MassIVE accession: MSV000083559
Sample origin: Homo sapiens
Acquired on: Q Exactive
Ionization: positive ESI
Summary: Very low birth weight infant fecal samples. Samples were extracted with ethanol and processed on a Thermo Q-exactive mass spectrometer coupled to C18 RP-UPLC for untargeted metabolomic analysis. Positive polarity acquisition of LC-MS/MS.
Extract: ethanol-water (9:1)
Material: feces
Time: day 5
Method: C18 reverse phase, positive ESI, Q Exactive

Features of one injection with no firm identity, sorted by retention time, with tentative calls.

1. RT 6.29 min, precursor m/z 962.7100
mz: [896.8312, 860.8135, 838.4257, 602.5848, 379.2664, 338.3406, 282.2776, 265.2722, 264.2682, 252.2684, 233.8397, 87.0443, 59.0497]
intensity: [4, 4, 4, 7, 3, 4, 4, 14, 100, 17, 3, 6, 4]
Fragments: 602.5848 C40H76NO2+, 264.2682 C18H34N+, 252.2684 C17H34N+. Probably Hex2Cer 40:1;O3, C52H99NO14, as [M+H]+. Confidence 0.85.

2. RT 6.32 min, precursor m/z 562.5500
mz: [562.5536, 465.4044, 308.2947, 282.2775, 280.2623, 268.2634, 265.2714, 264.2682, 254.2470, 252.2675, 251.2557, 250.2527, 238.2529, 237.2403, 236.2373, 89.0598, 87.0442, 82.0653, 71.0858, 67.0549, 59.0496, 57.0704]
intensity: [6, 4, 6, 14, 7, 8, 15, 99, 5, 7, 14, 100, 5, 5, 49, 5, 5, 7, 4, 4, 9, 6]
Fragments with one fitting formula: 82.0653 C5H8N+, 59.0496 C3H7O+, 57.0704 C4H9+.

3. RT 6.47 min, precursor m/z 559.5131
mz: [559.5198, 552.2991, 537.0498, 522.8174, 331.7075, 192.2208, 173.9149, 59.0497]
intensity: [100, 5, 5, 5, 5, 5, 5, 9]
Ion formula C34H68N2NaO2+; adduct and structure open. This ion alone may not settle the call.

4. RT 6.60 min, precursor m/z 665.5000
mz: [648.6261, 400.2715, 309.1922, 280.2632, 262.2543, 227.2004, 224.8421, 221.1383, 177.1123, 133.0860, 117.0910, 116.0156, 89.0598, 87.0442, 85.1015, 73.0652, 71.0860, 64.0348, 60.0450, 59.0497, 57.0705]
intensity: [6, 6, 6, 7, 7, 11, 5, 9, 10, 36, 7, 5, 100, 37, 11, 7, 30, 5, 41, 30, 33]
Fragments with one fitting formula: 89.0598 C4H9O2+, 87.0442 C4H7O2+, 60.0450 C2H6NO+.

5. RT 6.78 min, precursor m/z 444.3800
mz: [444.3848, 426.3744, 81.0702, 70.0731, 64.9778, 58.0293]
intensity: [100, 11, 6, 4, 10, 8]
Best ion formula, uncertain: C29H50NO2+. This scan alone may not settle the call. Confidence 0.75.

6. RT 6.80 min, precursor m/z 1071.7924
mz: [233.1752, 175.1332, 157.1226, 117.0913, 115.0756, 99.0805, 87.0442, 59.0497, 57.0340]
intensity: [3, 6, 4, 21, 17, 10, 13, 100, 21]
Fragments with one fitting formula: 87.0442 C4H7O2+, 59.0497 C3H7O+, 57.0340 C3H5O+.

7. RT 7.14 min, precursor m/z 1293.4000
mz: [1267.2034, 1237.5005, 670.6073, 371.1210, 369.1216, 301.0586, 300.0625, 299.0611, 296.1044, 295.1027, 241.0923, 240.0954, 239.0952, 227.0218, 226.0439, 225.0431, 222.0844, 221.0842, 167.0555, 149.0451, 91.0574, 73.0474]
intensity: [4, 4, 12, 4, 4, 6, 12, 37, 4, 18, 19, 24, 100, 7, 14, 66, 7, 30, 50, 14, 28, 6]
Reads as siloxane background ion. Confidence 0.95.

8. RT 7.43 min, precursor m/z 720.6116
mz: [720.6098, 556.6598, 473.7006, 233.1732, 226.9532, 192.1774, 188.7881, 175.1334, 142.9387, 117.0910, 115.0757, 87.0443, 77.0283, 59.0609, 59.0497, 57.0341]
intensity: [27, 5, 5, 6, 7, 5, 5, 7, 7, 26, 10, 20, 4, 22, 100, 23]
Fragments with one fitting formula: 59.0609 C2H7N2+, 59.0497 C3H7O+, 57.0341 C3H5O+.

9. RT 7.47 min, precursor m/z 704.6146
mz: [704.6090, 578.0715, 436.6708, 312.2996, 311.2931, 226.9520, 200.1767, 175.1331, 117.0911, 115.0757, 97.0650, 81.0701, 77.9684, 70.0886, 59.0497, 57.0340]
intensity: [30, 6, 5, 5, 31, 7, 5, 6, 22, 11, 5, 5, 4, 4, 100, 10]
Probably Cer 42:1;O4, C42H83NO5, as [M+Na]+. This ion alone may not settle the call. Confidence 0.84.

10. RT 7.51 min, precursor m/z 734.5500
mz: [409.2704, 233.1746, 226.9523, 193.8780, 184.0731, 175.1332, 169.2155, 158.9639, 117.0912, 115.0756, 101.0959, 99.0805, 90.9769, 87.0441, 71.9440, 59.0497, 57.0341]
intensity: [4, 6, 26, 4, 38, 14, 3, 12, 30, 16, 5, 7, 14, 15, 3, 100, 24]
Fragments with one fitting formula: 87.0441 C4H7O2+, 59.0497 C3H7O+, 57.0341 C3H5O+.

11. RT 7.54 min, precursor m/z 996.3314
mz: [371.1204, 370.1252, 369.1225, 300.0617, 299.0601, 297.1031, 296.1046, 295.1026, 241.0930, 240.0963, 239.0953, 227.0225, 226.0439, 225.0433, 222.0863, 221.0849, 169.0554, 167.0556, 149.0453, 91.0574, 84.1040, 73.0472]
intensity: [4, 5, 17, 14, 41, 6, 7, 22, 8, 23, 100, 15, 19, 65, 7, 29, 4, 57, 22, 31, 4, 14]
Reads as siloxane background ion. Confidence 0.95.

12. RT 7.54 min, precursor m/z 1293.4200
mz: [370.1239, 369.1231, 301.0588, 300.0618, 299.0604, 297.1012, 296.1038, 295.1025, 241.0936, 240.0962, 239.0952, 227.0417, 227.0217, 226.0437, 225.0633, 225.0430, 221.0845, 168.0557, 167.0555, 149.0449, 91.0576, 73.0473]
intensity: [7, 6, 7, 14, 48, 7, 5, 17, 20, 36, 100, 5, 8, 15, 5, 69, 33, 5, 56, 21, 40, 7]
Reads as siloxane background ion. Confidence 0.95.
